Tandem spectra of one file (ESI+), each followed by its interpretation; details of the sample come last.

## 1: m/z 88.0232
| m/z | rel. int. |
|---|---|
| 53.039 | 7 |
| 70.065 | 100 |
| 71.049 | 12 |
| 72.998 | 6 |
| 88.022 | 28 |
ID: No confident match or formula. RT 620 s.

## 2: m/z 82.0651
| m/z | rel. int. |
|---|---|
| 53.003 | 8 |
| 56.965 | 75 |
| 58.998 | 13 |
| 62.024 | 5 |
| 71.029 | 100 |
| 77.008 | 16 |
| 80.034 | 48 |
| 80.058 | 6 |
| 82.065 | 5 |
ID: Ion formula C5H8N+; adduct and structure open. Another ion of the same compound would help confirm this. Much of the strong signal is not assigned to this ion. RT 615 s.

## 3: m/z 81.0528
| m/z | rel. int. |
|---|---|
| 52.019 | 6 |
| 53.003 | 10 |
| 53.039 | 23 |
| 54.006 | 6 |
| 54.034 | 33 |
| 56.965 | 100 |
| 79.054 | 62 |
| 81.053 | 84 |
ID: No annotation. RT 621 s.

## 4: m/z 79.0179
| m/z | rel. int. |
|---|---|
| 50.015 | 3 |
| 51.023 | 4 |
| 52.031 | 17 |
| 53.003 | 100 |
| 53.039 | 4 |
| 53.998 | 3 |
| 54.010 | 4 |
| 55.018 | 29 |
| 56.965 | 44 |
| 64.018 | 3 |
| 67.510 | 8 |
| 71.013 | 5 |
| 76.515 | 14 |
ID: Ion formula C5H3O+; adduct and structure open. May be an in-source fragment. RT 619 s.

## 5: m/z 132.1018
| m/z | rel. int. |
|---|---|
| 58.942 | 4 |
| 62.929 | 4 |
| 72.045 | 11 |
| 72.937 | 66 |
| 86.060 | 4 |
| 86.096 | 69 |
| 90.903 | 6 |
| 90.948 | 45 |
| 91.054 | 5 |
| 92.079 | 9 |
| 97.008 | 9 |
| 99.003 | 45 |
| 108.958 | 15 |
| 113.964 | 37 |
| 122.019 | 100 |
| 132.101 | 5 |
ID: C6H14NO2+; most likely C6H13NO2 as [M+H]+. No structure assigned. Much of the strong signal is not assigned to this ion. RT 610 s.

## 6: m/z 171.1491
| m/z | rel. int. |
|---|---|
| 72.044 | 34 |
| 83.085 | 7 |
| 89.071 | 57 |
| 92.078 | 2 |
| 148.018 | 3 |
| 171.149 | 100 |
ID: C9H19N2O+; most likely C9H18N2O as [M+H]+. No structure assigned. RT 615 s.
Candidates for C9H18N2O [M+H]+, with the chance of each: 3-Cyclohexyl-1,1-dimethylurea, CN(C)C(=O)NC1CCCCC1: 0.28; other: 0.72
Peak formulas, by exact mass: 171.149 C9H19N2O+ (precursor); 89.071 C3H9N2O+ (C6H10 lost); 83.085 C6H11+ (C3H8N2O lost); 72.044 C3H6NO+ (C6H13N lost)

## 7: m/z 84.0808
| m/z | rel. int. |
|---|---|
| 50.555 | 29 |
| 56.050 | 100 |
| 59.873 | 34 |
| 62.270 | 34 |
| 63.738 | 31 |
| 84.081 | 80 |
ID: Ion formula C5H10N+; adduct and structure open. This scan alone may not settle the call. RT 609 s.

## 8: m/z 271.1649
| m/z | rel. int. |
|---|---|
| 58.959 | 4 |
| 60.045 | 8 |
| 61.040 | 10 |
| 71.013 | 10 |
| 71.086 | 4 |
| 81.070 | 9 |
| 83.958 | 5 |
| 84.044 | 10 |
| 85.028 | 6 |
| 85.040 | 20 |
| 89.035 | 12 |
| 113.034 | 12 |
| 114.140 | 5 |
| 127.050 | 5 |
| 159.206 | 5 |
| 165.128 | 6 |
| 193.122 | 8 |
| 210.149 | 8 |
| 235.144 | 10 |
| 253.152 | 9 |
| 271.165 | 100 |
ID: Ion formula probably C13H23N2O4+. This scan alone may not settle the call. RT 626 s.
Peak formulas, by exact mass: 271.165 C13H23N2O4+ (precursor); 235.144 C13H19N2O2+ (2 H2O lost); 210.149 C12H20NO2+ (CH3NO2 lost); 193.122 C12H17O2+ (CH6N2O2 lost); 165.128 C11H17O+ (C2H6N2O3 lost); 127.050 C5H7N2O2+ (C8H16O2 lost); 113.034 C4H5N2O2+ (C9H18O2 lost); 89.035 C2H5N2O2+ (C11H18O2 lost); 85.040 C3H5N2O+ (C10H18O3 lost); 85.028 C4H5O2+ (C9H18N2O2 lost); 84.044 C4H6NO+ (C9H17NO3 lost); 81.070 C6H9+ (C7H14N2O4 lost); 71.086 C5H11+; 71.013 C3H3O2+; 60.045 C2H6NO+

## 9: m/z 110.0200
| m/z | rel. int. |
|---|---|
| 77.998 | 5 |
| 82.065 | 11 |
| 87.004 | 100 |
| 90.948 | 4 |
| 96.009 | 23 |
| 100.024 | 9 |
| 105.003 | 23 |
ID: Reads as magnesium adduct ion (MgC2H4N3O+). RT 629 s.

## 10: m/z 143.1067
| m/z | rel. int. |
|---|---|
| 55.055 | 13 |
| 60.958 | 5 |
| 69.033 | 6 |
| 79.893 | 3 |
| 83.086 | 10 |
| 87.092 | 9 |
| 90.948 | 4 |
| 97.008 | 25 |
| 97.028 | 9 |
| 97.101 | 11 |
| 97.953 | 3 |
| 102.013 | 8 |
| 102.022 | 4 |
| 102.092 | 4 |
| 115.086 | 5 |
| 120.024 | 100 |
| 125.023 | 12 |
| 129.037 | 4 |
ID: C8H15O2+; most likely C8H14O2 as [M+H]+. No structure assigned. RT 616 s.

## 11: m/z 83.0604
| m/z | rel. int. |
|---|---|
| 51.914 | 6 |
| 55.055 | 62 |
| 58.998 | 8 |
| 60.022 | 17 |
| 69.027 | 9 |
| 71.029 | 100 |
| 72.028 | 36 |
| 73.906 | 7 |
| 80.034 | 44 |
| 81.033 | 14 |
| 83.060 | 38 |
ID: C4H7N2+; most likely C4H6N2 as [M+H]+. No structure assigned. Much of the strong signal is not assigned to this ion. RT 614 s.

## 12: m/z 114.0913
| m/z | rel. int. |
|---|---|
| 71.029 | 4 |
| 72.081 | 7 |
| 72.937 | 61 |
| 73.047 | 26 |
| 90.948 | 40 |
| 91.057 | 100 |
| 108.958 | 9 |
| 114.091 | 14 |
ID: Ion formula C6H12NO+; adduct and structure open. Another ion of the same compound would help confirm this. Much of the strong signal is not assigned to this ion. RT 607 s.

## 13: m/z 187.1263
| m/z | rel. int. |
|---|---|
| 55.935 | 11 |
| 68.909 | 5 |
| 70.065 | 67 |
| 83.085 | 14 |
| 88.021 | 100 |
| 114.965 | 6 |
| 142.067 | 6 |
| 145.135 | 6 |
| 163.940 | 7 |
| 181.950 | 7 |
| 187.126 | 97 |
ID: C9H19N2S+; most likely C9H18N2S as [M+H]+. No structure assigned. RT 621 s.
Candidates for C9H18N2S [M+H]+, with the chance of each: 1,3-diethyl-1,3-diazepane-2-thione, CCN1CCCCN(CC)C1=S: 0.16; N,N,4-trimethylpiperidine-1-carbothioamide, CC1CCN(C(=S)N(C)C)CC1: 0.04; 1-cyclohexyl-3-ethylthiourea, CCNC(=S)NC1CCCCC1: 0.04; other: 0.76
Peak formulas, by exact mass: 187.126 C9H19N2S+ (precursor); 88.021 C3H6NS+ (C6H13N lost); 83.085 C6H11+ (C3H8N2S lost); 70.065 C4H8N+ (C5H11NS lost)

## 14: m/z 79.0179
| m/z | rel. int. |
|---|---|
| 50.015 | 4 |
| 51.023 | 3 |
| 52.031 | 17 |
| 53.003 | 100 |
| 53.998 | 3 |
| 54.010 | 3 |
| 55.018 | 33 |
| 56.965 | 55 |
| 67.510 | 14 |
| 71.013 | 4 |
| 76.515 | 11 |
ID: Ion formula C5H3O+; adduct and structure open. May be an in-source fragment. RT 611 s.

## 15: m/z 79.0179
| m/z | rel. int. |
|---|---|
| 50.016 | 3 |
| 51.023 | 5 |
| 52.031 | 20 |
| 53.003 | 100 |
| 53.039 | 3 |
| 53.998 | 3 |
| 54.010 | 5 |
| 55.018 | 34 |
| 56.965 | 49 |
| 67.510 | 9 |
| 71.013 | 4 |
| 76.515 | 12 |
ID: Ion formula C5H3O+; adduct and structure open. May be an in-source fragment. RT 627 s.

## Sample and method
Organism: Homo sapiens
Material: breast milk
Method: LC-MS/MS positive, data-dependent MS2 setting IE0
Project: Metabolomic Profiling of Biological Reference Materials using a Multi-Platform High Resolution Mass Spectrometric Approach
